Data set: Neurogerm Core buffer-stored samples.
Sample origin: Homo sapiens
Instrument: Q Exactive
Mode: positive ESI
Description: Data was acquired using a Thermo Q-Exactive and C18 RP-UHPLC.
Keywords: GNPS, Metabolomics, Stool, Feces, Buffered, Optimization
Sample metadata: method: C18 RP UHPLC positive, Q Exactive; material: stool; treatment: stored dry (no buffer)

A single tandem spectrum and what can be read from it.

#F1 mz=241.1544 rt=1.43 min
70.0655(50) C4H8N+
84.0812(38) C5H10N+
86.0967(19) C5H12N+
87.0443(10) C4H7O2+
129.1025(20) C6H13N2O+
134.0966(44) C9H12N+
164.1068(51) C10H14NO+
178.0856(11) C10H12NO2+
192.1015(50) C11H14NO2+
194.9432(49)
198.1134(9) C10H16NO3+
210.1238(25)
217.9592(40)
223.0728(35)
224.0553(54)
224.0928(25)
224.1275(44) C12H18NO3+
241.1541(100) C12H21N2O3+ (precursor)
Call: Tentative composition C12H21N2O3+.
